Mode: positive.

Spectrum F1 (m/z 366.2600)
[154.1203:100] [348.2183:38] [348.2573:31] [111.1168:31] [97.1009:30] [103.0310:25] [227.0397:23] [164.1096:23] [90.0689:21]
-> Low-mass fragments fit 111.1168 C8H15+, 97.1009 C7H13+. RT = 4997 s

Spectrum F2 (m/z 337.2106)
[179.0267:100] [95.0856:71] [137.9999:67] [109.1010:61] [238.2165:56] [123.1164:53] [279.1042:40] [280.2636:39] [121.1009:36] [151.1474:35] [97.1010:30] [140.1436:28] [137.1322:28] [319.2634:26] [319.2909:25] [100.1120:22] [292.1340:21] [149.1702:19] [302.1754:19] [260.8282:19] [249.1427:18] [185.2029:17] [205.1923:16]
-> Mass differences fit H2O + NH3 to 302.1754. Low-mass fragments fit 151.1474 C11H19+, 140.1436 C9H18N+, 137.1322 C10H17+, 123.1164 C9H15+, 121.1009 C9H13+, 109.1010 C8H13+, 100.1120 C6H14N+, 97.1010 C7H13+, 95.0856 C7H11+. RT = 4998 s

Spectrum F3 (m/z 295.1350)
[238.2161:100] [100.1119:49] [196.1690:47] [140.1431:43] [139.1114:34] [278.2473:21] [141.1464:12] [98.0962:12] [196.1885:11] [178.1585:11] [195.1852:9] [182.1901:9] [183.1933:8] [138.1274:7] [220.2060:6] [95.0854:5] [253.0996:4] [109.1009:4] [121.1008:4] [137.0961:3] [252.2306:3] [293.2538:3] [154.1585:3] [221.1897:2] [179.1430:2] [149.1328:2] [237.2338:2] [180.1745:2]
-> Low-mass fragments fit 95.0854 C7H11+. RT = 5000 s

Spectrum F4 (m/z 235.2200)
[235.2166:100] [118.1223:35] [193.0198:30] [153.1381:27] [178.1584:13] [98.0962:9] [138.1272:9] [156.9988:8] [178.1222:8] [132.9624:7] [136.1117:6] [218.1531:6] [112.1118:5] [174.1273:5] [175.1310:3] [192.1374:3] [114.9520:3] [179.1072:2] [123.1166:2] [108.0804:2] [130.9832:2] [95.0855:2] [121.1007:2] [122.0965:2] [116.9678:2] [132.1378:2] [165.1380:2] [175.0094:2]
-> Unknown. RT = 5007 s

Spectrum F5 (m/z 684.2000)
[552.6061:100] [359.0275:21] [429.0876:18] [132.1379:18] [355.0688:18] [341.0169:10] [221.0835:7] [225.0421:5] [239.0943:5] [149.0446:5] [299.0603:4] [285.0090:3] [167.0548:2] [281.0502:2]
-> Likely siloxane background ion. Estimated probability 0.95. RT = 5017 s

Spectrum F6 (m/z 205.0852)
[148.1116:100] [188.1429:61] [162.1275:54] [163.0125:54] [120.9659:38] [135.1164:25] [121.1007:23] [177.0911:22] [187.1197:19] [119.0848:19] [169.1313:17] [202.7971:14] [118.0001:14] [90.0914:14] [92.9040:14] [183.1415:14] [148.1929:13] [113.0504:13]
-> Tentative composition C12H13O3+. This spectrum alone may not be enough to confirm it. RT = 5020 s

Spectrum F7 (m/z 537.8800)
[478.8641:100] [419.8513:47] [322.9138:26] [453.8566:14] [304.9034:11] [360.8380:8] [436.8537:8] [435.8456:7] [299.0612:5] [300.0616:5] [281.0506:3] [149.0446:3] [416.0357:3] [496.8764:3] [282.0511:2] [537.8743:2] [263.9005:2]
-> Likely inorganic or metal-containing ion. Estimated probability 0.80. RT = 5021 s

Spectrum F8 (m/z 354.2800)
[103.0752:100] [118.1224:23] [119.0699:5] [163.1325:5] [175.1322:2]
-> Low-mass fragments fit 163.1325 C8H19O3+, 119.0699 C5H11O3+, 118.1224 C6H16NO+. RT = 5024 s

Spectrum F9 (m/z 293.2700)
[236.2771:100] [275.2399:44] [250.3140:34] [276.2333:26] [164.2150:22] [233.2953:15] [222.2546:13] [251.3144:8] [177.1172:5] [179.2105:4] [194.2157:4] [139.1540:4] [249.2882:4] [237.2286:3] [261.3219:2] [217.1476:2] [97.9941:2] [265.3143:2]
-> Composition C17H33N4+; not identified further. This scan alone may not settle the call. Some main peaks are unassigned, so the spectrum may be mixed. RT = 5040 s

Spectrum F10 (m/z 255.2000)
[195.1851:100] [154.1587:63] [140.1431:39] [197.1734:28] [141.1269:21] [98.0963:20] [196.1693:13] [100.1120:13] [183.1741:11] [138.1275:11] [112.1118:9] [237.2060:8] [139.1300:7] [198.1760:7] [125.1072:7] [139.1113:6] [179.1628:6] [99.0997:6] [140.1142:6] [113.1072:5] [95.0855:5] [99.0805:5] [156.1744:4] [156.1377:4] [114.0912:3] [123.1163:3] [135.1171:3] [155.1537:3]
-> No confident match or formula. RT = 5041 s

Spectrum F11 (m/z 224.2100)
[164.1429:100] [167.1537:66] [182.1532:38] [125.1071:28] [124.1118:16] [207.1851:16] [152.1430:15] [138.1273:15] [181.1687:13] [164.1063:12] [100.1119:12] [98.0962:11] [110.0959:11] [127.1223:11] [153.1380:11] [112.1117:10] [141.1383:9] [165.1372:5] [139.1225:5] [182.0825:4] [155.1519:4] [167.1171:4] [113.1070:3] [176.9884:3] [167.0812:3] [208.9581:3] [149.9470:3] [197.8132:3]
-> Ion C13H26N3+, likely [M+H]+ of C13H25N3; structure open. Estimated probability 0.86. RT = 5046 s.
Candidates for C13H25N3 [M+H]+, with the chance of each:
  CC(C)C1N2CC3(C)CN1CC(C)(C2)C3N, p=11%
  other, p=89%
Peak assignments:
  207.1851 = C13H23N2+ (loss of NH3)
  181.1687 = C11H21N2+ (loss of C2H5N)
  167.1537 = C10H19N2+ (loss of C3H7N)
  165.1372 = C10H17N2+ (loss of C3H9N)
  164.1429 = C11H18N+ (loss of C2H8N2)
  153.1380 = C9H17N2+ (loss of C4H9N)
  152.1430 = C10H18N+ (loss of C3H8N2)
  141.1383 = C8H17N2+ (loss of C5H9N)
  139.1225 = C8H15N2+ (loss of C5H11N)
  138.1273 = C9H16N+ (loss of C4H10N2)
  127.1223 = C7H15N2+ (loss of C6H11N)
  125.1071 = C7H13N2+ (loss of C6H13N)
  124.1118 = C8H14N+
  112.1117 = C7H14N+
  110.0959 = C7H12N+
  100.1119 = C6H14N+
  98.0962 = C6H12N+

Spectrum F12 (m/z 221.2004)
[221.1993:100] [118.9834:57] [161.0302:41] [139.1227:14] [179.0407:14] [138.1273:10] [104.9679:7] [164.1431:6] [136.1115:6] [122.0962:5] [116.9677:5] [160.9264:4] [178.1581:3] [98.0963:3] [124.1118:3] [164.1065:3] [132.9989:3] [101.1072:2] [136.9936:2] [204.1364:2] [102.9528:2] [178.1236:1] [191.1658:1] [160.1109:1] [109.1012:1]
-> Tentative composition C14H25N2+. This ion alone may not settle the call. RT = 5053 s

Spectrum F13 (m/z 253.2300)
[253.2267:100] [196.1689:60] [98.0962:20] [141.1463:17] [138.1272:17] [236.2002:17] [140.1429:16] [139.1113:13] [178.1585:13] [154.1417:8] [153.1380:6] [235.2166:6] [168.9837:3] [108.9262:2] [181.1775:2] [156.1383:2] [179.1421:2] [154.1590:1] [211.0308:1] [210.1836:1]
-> Unassigned. RT = 5061 s

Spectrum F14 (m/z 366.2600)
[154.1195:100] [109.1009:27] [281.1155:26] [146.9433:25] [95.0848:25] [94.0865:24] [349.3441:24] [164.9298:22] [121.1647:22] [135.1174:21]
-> Low-mass fragments fit 135.1174 C10H15+, 109.1009 C8H13+, 95.0848 C7H11+. RT = 5066 s

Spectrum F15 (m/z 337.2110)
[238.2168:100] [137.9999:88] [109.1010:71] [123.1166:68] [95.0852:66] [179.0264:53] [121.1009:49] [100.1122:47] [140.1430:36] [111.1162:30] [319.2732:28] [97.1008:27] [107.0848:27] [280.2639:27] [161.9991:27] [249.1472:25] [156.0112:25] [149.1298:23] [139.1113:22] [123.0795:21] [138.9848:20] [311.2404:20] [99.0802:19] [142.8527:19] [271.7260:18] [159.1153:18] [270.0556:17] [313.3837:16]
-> Low-mass fragments fit 140.1430 C9H18N+, 123.1166 C9H15+, 121.1009 C9H13+, 111.1162 C8H15+, 109.1010 C8H13+, 107.0848 C8H11+, 100.1122 C6H14N+, 97.1008 C7H13+, 95.0852 C7H11+. RT = 5068 s

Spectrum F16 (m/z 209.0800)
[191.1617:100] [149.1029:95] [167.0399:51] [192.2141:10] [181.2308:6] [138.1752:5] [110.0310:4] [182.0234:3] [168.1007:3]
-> Tentative composition C11H13O4+. This scan alone may not settle the call. Some main peaks are unassigned, so the spectrum may be mixed. RT = 5072 s

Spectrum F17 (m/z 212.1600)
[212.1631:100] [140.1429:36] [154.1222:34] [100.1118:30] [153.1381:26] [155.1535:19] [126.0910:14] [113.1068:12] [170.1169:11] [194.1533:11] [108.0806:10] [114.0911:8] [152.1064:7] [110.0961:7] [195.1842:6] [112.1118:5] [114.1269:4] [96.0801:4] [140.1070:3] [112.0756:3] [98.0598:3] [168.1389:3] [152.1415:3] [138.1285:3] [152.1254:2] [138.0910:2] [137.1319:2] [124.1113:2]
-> Low-mass fragments fit 137.1319 C10H17+, 114.1269 C7H16N+, 100.1118 C6H14N+. RT = 5081 s

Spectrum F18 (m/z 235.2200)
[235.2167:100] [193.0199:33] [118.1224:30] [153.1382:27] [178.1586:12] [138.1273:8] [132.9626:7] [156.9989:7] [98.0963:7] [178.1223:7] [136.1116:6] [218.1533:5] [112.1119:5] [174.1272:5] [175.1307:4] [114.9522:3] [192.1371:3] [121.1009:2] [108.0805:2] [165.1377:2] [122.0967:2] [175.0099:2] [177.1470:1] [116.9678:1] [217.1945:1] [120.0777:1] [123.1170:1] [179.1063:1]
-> No annotation. RT = 5085 s

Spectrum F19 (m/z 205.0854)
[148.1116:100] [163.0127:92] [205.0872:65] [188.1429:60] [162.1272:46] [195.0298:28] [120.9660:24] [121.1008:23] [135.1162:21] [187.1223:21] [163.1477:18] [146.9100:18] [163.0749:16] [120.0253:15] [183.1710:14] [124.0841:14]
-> Mass differences fit C2H2O to 163.0749. RT = 5088 s

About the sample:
Sample origin: Homo sapiens
Instrument: LTQ Orbitrap Velos
Preparation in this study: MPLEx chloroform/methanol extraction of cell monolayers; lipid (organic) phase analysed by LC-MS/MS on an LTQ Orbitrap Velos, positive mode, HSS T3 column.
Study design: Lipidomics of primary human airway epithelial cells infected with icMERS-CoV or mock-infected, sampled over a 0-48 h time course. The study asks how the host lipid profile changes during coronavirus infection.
Material: primary human airway epithelial cells
Time: 0 h
Method: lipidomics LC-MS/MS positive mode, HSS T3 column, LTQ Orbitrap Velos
Treatment: mock infection
Study: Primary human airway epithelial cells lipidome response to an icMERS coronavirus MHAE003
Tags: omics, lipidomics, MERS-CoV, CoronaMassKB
